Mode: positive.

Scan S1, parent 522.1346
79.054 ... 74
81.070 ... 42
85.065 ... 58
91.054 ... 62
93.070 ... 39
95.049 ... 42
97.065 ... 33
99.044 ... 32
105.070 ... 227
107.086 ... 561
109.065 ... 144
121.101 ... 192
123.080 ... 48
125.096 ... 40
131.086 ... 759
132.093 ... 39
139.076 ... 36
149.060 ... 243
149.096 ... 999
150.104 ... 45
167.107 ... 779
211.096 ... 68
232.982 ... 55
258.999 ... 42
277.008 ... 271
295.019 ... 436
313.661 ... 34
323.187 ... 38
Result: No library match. Ranked ion formulas (unconfirmed): C18H30NNaO13P+, score 0.24. Fragments with one fitting formula: 149.096 C10H13O+, 131.086 C10H11+, 121.101 C9H13+, 109.065 C7H9O+, 107.086 C8H11+, 105.070 C8H9+, 91.054 C7H7+, 85.065 C5H9O+, 79.054 C6H7+. tR 10.5 min.

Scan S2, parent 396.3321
83.086 ... 32
85.101 ... 216 "C6H13+"
89.060 ... 999 "C4H9O2+"
133.086 ... 612 "C6H13O3+"
151.097 ... 48 "C6H15O4+"
177.112 ... 104 "C8H17O4+"
195.123 ... 41 "C8H19O5+"
229.217 ... 71
239.149 ... 324 "C10H23O6+"
273.242 ... 31
379.306 ... 403 "C20H43O6+ (loss of NH3)"
Result: Tentatively 2-[2-[2-[2-(2-decoxyethoxy)ethoxy]ethoxy]ethoxy]ethanol, CCCCCCCCCCOCCOCCOCCOCCOCCO or a related isomer (C20H42O6, [M+NH4]+). Likely class: Organooxygen compounds. Confidence 0.51. tR 10.4 min.
Chance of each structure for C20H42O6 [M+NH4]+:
  2-[2-[2-[2-(2-decoxyethoxy)ethoxy]ethoxy]ethoxy]ethanol, CCCCCCCCCCOCCOCCOCCOCCOCCO: 0.51
  CCCCC(C)CCCCOCCOCCOCCOCCOCCO: 0.06
  CCCCCCC(C)CCOCCOCCOCCOCCOCCO: 0.05
  CC(C)CCCCCCCOCCOCCOCCOCCOCCO: 0.04
  CCCCCC(C)CCCOCCOCCOCCOCCOCCO: 0.04
  something else: 0.30

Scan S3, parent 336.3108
79.054 ... 76 "C6H7+"
81.070 ... 503 "C6H9+"
83.086 ... 255 "C6H11+"
89.060 ... 373
90.063 ... 74
93.070 ... 162 "C7H9+"
95.086 ... 494 "C7H11+"
97.065 ... 129 "C6H9O+"
97.101 ... 213 "C7H13+"
105.070 ... 106 "C8H9+"
107.086 ... 121 "C8H11+"
109.101 ... 388 "C8H13+"
111.117 ... 75 "C8H15+"
114.091 ... 84
119.085 ... 165 "C9H11+"
121.101 ... 176 "C9H13+"
123.117 ... 202 "C9H15+"
133.086 ... 137
133.101 ... 223 "C10H13+"
135.117 ... 110 "C10H15+"
137.132 ... 91 "C10H17+"
147.117 ... 193 "C11H15+"
149.133 ... 117 "C11H17+"
151.097 ... 175 "C6H15O4+"
161.133 ... 163 "C12H17+"
163.148 ... 109 "C12H19+"
175.148 ... 114 "C13H19+"
179.179 ... 93 "C13H23+"
213.185 ... 999
245.226 ... 602
263.237 ... 518
280.264 ... 542
291.178 ... 249
295.210 ... 455
301.217 ... 175
319.226 ... 94
Result: C18H42NO4+; most likely C18H38O4 as [M+NH4]+. No structure assigned. Confidence 0.76. tR 10.5 min.

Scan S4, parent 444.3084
83.086 ... 180 "C6H11+"
89.060 ... 51 "C4H9O2+"
93.070 ... 42 "C7H9+"
98.984 ... 80 "H4O4P+"
101.096 ... 202 "C6H13O+"
121.065 ... 36
125.000 ... 31
133.086 ... 31
143.010 ... 114 "C2H8O5P+"
169.122 ... 42 "C10H17O2+"
199.073 ... 999 "C6H16O5P+"
225.089 ... 31
243.099 ... 34
299.162 ... 878 "C12H28O6P+"
315.180 ... 63
399.251 ... 532 "C18H40O7P+ (loss of C2H7N)"
Result: C20H47NO7P+; most likely C20H43O7P as [M+NH4]+. No structure assigned. Confidence 0.84. tR 10.5 min.
Chance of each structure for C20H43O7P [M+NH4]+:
  CCCCCCOCCOP(=O)(OCCOCCCC)OCCOCCCC (in silico): 0.10
  something else: 0.90

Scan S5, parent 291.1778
81.070 ... 15 "C6H9+"
83.086 ... 53 "C6H11+"
85.101 ... 19 "C6H13+"
89.060 ... 50
95.086 ... 21 "C7H11+"
97.101 ... 30 "C7H13+"
107.086 ... 18 "C8H11+"
109.101 ... 16 "C8H13+"
121.101 ... 17 "C9H13+"
131.085 ... 17 "C10H11+"
133.101 ... 14 "C10H13+"
145.101 ... 15 "C11H13+"
147.117 ... 18 "C11H15+"
149.042 ... 24 "C9H9S+"
151.097 ... 24
153.037 ... 26 "C8H9OS+"
161.042 ... 71 "C10H9S+"
163.058 ... 47 "C10H11S+"
167.053 ... 26 "C9H11OS+"
175.058 ... 93 "C11H11S+"
177.073 ... 24 "C11H13S+"
189.073 ... 127 "C12H13S+"
191.089 ... 35 "C12H15S+"
191.106 ... 21
203.089 ... 143 "C13H15S+ (loss of C5H12O)"
205.104 ... 16 "C13H17S+ (loss of C5H10O)"
217.105 ... 124 "C14H17S+ (loss of C4H10O)"
231.120 ... 62 "C15H19S+ (loss of C3H8O)"
231.174 ... 16 "C16H23O+ (loss of C2H4S)"
240.187 ... 15 "C18H24+•"
241.195 ... 14 "C18H25+ (loss of H2OS)"
245.136 ... 22 "C16H21S+ (loss of C2H6O)"
273.163 ... 13
273.186 ... 17
273.221 ... 17
291.178 ... 999 "precursor"
Result: Ion formula probably C18H27OS+. Confidence 0.90. tR 10.4 min.

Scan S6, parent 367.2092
81.070 ... 71 "C6H9+"
83.086 ... 790 "C6H11+"
89.060 ... 79 "C4H9O2+"
93.070 ... 68 "C7H9+"
95.085 ... 134 "C7H11+"
97.065 ... 62 "C6H9O+"
105.070 ... 86 "C8H9+"
107.086 ... 87 "C8H11+"
109.065 ... 42 "C7H9O+"
109.101 ... 90 "C8H13+"
119.086 ... 109 "C9H11+"
121.101 ... 99 "C9H13+"
123.080 ... 61 "C8H11O+"
123.117 ... 62 "C9H15+"
131.086 ... 44 "C10H11+"
133.101 ... 88 "C10H13+"
135.080 ... 42 "C9H11O+"
135.117 ... 97 "C10H15+"
145.101 ... 42 "C11H13+"
147.116 ... 51 "C11H15+"
149.133 ... 58 "C11H17+"
159.116 ... 50 "C12H15+"
161.133 ... 58 "C12H17+"
167.070 ... 105 "C9H11O3+"
173.096 ... 42 "C12H13O+"
173.133 ... 56 "C13H17+"
185.081 ... 48 "C9H13O4+"
187.148 ... 51 "C14H19+"
249.149 ... 82 "C15H21O3+"
249.186 ... 47 "C16H25O2+"
267.159 ... 274 "C15H23O4+"
349.217 ... 44
349.257 ... 219
349.321 ... 49
350.300 ... 47
367.209 ... 999 "precursor"
Result: C18H32NaO6+; most likely C18H32O6 as [M+Na]+. No structure assigned. Likely class: Fatty Acyls. Another ion of the same compound would help confirm this. Confidence 0.90. tR 10.5 min.

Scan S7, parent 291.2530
85.101 ... 258 "C6H13+"
89.060 ... 999
107.070 ... 49 "C4H11O3+"
133.086 ... 204
151.097 ... 309 "C6H15O4+"
203.089 ... 32
Result: Tentatively 2-[2-(2-decoxyethoxy)ethoxy]ethanol, CCCCCCCCCCOCCOCCOCCO or a related isomer (C16H34O4, [M+H]+). Likely class: Organooxygen compounds. Confidence 0.55. tR 10.4 min.
Chance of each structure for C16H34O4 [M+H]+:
  2-[2-(2-decoxyethoxy)ethoxy]ethanol, CCCCCCCCCCOCCOCCOCCO: 0.55
  2-[2-[2-(8-methylnonoxy)ethoxy]ethoxy]ethanol, CC(C)CCCCCCCOCCOCCOCCO: 0.07
  2-[2-[2-(3-methylnonoxy)ethoxy]ethoxy]ethanol, CCCCCCC(C)CCOCCOCCOCCO: 0.03
  2-[2-[2-(7-methylnonoxy)ethoxy]ethoxy]ethanol, CCC(C)CCCCCCOCCOCCOCCO: 0.03
  something else: 0.32

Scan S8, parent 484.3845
83.086 ... 32
85.101 ... 261 "C6H13+"
87.044 ... 36
89.060 ... 999 "C4H9O2+"
117.091 ... 51 "C6H13O2+"
133.086 ... 529 "C6H13O3+"
141.164 ... 38
177.112 ... 142 "C8H17O4+"
229.217 ... 90 "C14H29O2+"
273.244 ... 62
283.175 ... 37
327.202 ... 83 "C14H31O8+"
467.358 ... 195 "C24H51O8+ (loss of NH3)"
Result: Tentatively CCCCCCCCCCOCCOCCOCCOCCOCCOCCOCCO or a related isomer (C24H50O8, [M+NH4]+). Likely class: Organooxygen compounds. Confidence 0.65. tR 10.4 min.
Chance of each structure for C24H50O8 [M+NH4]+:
  CCCCCCCCCCOCCOCCOCCOCCOCCOCCOCCO: 0.65
  something else: 0.35

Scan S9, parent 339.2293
81.070 ... 42 "C6H9+"
83.086 ... 67 "C6H11+"
89.060 ... 40 "C4H9O2+"
93.070 ... 35
95.049 ... 71 "C6H7O+"
95.086 ... 58 "C7H11+"
107.086 ... 37
109.101 ... 47 "C8H13+"
113.060 ... 37
119.086 ... 47 "C9H11+"
121.101 ... 43 "C9H13+"
123.080 ... 39
133.101 ... 38
135.117 ... 45 "C10H15+"
161.132 ... 75 "C12H17+"
163.112 ... 30
175.149 ... 49 "C13H19+"
179.143 ... 39
203.143 ... 132 "C14H19O+"
221.154 ... 999 "C14H21O2+"
227.105 ... 43 "C8H20O5P+"
239.164 ... 98
Result: Ion formula probably C16H36O5P+. This scan alone may not settle the call. Confidence 0.86. tR 10.5 min.

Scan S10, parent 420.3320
81.070 ... 132 "C6H9+"
83.086 ... 73 "C6H11+"
85.065 ... 76 "C5H9O+"
89.060 ... 55
93.070 ... 100 "C7H9+"
95.086 ... 102 "C7H11+"
105.070 ... 111 "C8H9+"
107.086 ... 118 "C8H11+"
109.064 ... 49 "C7H9O+"
109.101 ... 140 "C8H13+"
111.081 ... 84 "C7H11O+"
119.086 ... 96 "C9H11+"
121.102 ... 55 "C9H13+"
123.080 ... 86 "C8H11O+"
125.097 ... 72 "C8H13O+"
127.075 ... 66 "C7H11O2+"
131.086 ... 54 "C10H11+"
133.101 ... 79 "C10H13+"
135.117 ... 59 "C10H15+"
145.101 ... 97 "C11H13+"
147.117 ... 85 "C11H15+"
149.097 ... 58 "C10H13O+"
151.076 ... 53 "C9H11O2+"
151.112 ... 55 "C10H15O+"
155.107 ... 49 "C9H15O2+"
159.117 ... 80 "C12H15+"
165.091 ... 91 "C10H13O2+"
167.107 ... 50 "C10H15O2+"
170.117 ... 72 "C9H16NO2+"
171.116 ... 50
199.133 ... 999 "C11H19O3+"
275.186 ... 138 "C14H27O5+"
292.225 ... 90
311.223 ... 51
371.197 ... 66
403.252 ... 69
Result: Ion formula probably C22H46NO6+. Another ion of the same compound would help confirm this. Confidence 0.55. tR 10.4 min.

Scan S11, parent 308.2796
85.101 ... 152 "C6H13+"
89.060 ... 784
107.070 ... 49 "C4H11O3+"
133.086 ... 178
151.097 ... 999 "C6H15O4+"
291.253 ... 86 "C16H35O4+ (loss of NH3)"
Result: Tentatively 2-[2-(2-decoxyethoxy)ethoxy]ethanol, CCCCCCCCCCOCCOCCOCCO or a related isomer (C16H34O4, [M+NH4]+). Likely class: Organooxygen compounds. Confidence 0.56. tR 10.4 min.
Chance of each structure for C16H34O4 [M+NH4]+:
  2-[2-(2-decoxyethoxy)ethoxy]ethanol, CCCCCCCCCCOCCOCCOCCO: 0.56
  2-[2-[2-(8-methylnonoxy)ethoxy]ethoxy]ethanol, CC(C)CCCCCCCOCCOCCOCCO: 0.11
  something else: 0.33

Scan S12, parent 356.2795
83.086 ... 497 "C6H11+"
89.060 ... 66
93.070 ... 37
107.086 ... 39
109.065 ... 102 "C7H9O+"
109.101 ... 47 "C8H13+"
121.065 ... 124 "C8H9O+"
121.101 ... 48 "C9H13+"
123.080 ... 297 "C8H11O+"
129.091 ... 347 "C7H13O2+"
133.086 ... 35
135.117 ... 34
161.133 ... 126 "C12H17+"
165.091 ... 133 "C10H13O2+"
173.132 ... 45 "C13H17+"
175.148 ... 116 "C13H19+"
179.143 ... 47 "C12H19O+"
185.133 ... 33
193.159 ... 90 "C13H21O+"
203.143 ... 171
221.154 ... 999
227.128 ... 261 "C12H19O4+"
233.190 ... 39
239.164 ... 76 "C14H23O3+"
320.256 ... 429
321.243 ... 245 "C20H33O3+ (loss of H2O + NH3)"
Result: Composition C20H38NO4+; not identified further. This scan alone may not settle the call. Confidence 0.91. tR 10.5 min.

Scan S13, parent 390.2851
81.070 ... 53 "C6H9+"
83.086 ... 60 "C6H11+"
85.065 ... 47 "C5H9O+"
93.070 ... 34
95.049 ... 31
95.086 ... 82 "C7H11+"
103.075 ... 999 "C5H11O2+"
104.079 ... 359
107.086 ... 44 "C8H11+"
109.101 ... 48 "C8H13+"
111.044 ... 33
111.081 ... 77 "C7H11O+"
121.101 ... 44 "C9H13+"
129.091 ... 34
133.101 ... 39
135.117 ... 47 "C10H15+"
137.097 ... 34
143.070 ... 49 "C7H11O3+"
143.107 ... 196 "C8H15O2+"
147.117 ... 43 "C11H15+"
153.091 ... 30
156.102 ... 91 "C8H14NO2+"
169.123 ... 33
175.111 ... 30
187.133 ... 33
193.122 ... 80 "C12H17O2+"
277.083 ... 94
278.087 ... 189
355.228 ... 33
Result: Ion formula probably C20H40NO6+. Confidence 0.52. tR 10.5 min.

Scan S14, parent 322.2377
83.086 ... 64 "C6H11+"
85.101 ... 130 "C6H13+"
87.044 ... 230 "C4H7O2+"
89.060 ... 374
93.070 ... 51 "C7H9+"
95.086 ... 204 "C7H11+"
101.096 ... 66 "C6H13O+"
113.096 ... 49 "C7H13O+"
133.086 ... 50
145.122 ... 95 "C8H17O2+"
151.097 ... 190
157.122 ... 999 "C9H17O2+"
201.148 ... 174 "C11H21O3+"
273.206 ... 103
280.177 ... 35
281.193 ... 127
287.202 ... 61
305.270 ... 76
Result: C19H32NO3+; most likely C19H28O3 as [M+NH4]+. No structure assigned. Confidence 0.89. tR 10.5 min.

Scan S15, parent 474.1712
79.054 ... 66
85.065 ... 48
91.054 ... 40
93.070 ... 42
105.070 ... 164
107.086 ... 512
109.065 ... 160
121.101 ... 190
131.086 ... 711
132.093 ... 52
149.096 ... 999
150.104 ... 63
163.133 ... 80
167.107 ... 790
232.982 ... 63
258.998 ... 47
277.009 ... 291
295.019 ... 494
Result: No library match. No confident formula. Fragments with one fitting formula: 163.133 C8H19O3+, 149.096 C10H13O+, 131.086 C10H11+, 121.101 C9H13+, 109.065 C7H9O+, 107.086 C8H11+, 105.070 C8H9+, 79.054 C6H7+. tR 10.5 min.

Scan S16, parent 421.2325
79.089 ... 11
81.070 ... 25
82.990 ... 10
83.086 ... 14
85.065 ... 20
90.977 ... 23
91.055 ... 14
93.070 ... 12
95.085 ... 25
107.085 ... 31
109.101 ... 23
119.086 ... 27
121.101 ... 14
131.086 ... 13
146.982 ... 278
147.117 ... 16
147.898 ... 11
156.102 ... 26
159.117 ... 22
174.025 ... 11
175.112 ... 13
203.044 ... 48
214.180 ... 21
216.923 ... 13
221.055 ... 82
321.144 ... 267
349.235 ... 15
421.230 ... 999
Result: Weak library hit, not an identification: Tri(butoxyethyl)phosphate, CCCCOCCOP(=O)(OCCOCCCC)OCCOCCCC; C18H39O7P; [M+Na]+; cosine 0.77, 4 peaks. Ranked ion formulas (unconfirmed): C18H39NaO7P+, score 0.54. If right, neutral C18H39O7P, [M+Na]+. Under C18H39NaO7P+: peaks explained: 321.144 C12H27NaO6P+, 221.055 C6H15NaO5P+, 203.044 C6H13NaO4P+, 175.112 C12H15O+, 159.117 C12H15+, 147.117 C11H15+, 146.982 C2H5NaO4P+, 131.086 C10H11+, 121.101 C9H13+, 119.086 C9H11+, 109.101 C8H13+, 107.085 C8H11+, 95.085 C7H11+, 93.070 C7H9+, 91.055 C7H7+, 85.065 C5H9O+, 83.086 C6H11+, 81.070 C6H9+. tR 10.5 min.

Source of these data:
Source given for the study: environmental samples
Mass spectrometer: Q Exactive
Setting: coral reef
Material: reef water dissolved organic matter
Title: Moorea2021 Diel PearlJam Recharge
Accession: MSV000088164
